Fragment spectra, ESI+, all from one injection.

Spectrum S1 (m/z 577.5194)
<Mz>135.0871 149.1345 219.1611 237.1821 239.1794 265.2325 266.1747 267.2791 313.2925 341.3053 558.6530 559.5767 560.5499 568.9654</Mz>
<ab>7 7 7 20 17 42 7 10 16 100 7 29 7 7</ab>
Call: Ion formula probably C37H69O4+. Eluted at 52.0 min.

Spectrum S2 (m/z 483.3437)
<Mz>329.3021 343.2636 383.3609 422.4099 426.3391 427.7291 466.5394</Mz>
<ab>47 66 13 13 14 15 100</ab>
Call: Ion formula C29H48NaO4+; adduct and structure open. Another ion of the same compound would help confirm this. Eluted at 49.9 min.

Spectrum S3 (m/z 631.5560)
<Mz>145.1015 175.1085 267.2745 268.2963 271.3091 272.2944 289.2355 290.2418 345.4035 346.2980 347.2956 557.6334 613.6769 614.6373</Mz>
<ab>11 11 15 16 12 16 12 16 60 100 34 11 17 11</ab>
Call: Small ions: 145.1015 C11H13+. Eluted at 51.9 min.

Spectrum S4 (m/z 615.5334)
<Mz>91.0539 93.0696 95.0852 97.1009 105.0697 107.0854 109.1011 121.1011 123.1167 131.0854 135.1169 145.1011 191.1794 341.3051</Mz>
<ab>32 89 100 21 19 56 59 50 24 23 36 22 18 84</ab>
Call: Ion formula probably C40H71O4+. Likely class: Glycerolipids. (p = 0.87). Eluted at 51.2 min.
Peaks: 341.3051 C21H41O3+; 191.1794 C14H23+; 145.1011 C11H13+; 135.1169 C10H15+; 131.0854 C10H11+; 123.1167 C9H15+; 121.1011 C9H13+; 109.1011 C8H13+; 107.0854 C8H11+; 105.0697 C8H9+; 97.1009 C7H13+; 95.0852 C7H11+; 93.0696 C7H9+; 91.0539 C7H7+

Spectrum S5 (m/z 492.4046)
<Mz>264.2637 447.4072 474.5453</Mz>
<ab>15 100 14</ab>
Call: Ion formula probably C30H54NO4+. A better scan would help confirm this. (p = 0.77). Eluted at 52.8 min.
Peaks: 447.4072 C29H53NO2+•

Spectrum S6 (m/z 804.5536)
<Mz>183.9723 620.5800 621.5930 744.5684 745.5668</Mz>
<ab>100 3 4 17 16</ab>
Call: Ion formula probably C46H79NO8P+. A better scan would help confirm this. Much of the strong signal is not assigned to this ion. Eluted at 51.2 min.

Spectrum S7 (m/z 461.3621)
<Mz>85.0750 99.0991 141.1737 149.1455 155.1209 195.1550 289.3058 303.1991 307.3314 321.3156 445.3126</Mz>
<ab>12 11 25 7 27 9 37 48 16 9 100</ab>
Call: Ion formula probably C29H49O4+. A better scan would help confirm this. Much of the strong signal is not assigned to this ion. Eluted at 51.4 min.

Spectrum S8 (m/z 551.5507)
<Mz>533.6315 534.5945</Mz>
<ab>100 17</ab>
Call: Ion formula C35H71N2O2+; adduct and structure open. A better scan would help confirm this. Much of the strong signal is not assigned to this ion. Eluted at 51.2 min.

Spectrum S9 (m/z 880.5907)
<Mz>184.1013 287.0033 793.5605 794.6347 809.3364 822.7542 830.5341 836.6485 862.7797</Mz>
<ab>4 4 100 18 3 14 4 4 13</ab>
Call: A weak lead: PI 36:2, C45H83O13P, [M+NH4]+. (p = 0.58). Eluted at 50.8 min.
Peaks: 793.5605 C42H82O11P+ loss of C3H5NO2

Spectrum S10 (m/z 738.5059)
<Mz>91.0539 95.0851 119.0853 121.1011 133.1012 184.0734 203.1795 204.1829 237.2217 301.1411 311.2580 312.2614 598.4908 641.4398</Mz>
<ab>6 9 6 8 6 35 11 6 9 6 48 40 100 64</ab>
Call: Ion formula C41H73NO8P+; adduct and structure open. Eluted at 51.4 min.

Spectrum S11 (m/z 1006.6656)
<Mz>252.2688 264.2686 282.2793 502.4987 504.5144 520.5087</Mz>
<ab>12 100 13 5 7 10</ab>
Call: [M+H-H2O]+ of C52H97NO18; a weak lead is iGb3Cer d18:1/16:0, CCCCCCCCCCCCCC=CC(O)C(COC1OC(CO)C(OC2OC(CO)C(O)C(OC3OC(CO)C(O)C(O)C3O)C2O)C(O)C1O)NC(=O)CCCCCCCCCCCCCCC or something close to it. Likely class: Sphingolipids. (p = 0.53). Eluted at 50.0 min.
Peaks: 504.5144 C34H66NO+; 502.4987 C34H64NO+; 282.2793 C18H36NO+; 264.2686 C18H34N+; 252.2688 C17H34N+
Possible structures for C52H97NO18 [M+H-H2O]+ (probability): CCCCCCCCCCCCCC=CC(O)C(COC1OC(CO)C(OC2OC(CO)C(OC3OC(CO)C(O)C(O)C3O)C(O)C2O)C(O)C1O)NC(=O)CCCCCCCCCCCCCCC: 24%; iGb3Cer d18:1/16:0, CCCCCCCCCCCCCC=CC(O)C(COC1OC(CO)C(OC2OC(CO)C(O)C(OC3OC(CO)C(O)C(O)C3O)C2O)C(O)C1O)NC(=O)CCCCCCCCCCCCCCC: 6%; CCCCCCCCCCCCCC=CC(O)C(COC1OC(COC2OC(COC3OC(CO)C(O)C(O)C3O)C(O)C(O)C2O)C(O)C(O)C1O)NC(=O)CCCCCCCCCCCCCCC: 4%; something else: 66%

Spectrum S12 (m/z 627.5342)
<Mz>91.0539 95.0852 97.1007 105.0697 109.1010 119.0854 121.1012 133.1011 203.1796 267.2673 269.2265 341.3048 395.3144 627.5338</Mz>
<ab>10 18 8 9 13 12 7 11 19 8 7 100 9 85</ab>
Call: Ion formula probably C41H71O4+. Eluted at 51.6 min.
Peaks: 627.5338 precursor; 395.3144 C24H43O4+; 341.3048 C21H41O3+; 269.2265 C20H29+; 267.2673 C18H35O+; 203.1796 C15H23+; 133.1011 C10H13+; 121.1012 C9H13+; 119.0854 C9H11+; 109.1010 C8H13+; 105.0697 C8H9+; 97.1007 C7H13+; 95.0852 C7H11+; 91.0539 C7H7+

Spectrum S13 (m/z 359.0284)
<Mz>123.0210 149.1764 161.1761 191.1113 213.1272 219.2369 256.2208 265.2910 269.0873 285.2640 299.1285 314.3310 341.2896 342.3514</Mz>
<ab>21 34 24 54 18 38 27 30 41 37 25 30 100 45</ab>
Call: No annotation. Eluted at 51.1 min.

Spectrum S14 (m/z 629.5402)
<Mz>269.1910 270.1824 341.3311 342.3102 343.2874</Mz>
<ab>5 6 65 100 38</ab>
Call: Ion formula probably C41H71O4+. The selected precursor is its M+2 isotope peak. Eluted at 50.3 min.

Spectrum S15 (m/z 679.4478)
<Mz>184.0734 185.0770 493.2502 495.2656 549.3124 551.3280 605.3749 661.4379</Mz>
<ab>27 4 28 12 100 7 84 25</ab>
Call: Formula candidates: C32H63N4O11+ (score 0.19, explains 100%). Losses from the precursor: H2O to 661.4379. Eluted at 50.8 min.

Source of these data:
Organism: Homo sapiens
Mass spectrometer: LTQ Orbitrap Velos
Study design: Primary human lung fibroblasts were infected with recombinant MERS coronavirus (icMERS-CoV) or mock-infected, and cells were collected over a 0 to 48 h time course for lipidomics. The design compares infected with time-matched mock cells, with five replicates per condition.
Time: 48 h
Method: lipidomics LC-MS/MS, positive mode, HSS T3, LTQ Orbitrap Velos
Treatment: mock infection (no virus)
Material: primary lung fibroblasts
Data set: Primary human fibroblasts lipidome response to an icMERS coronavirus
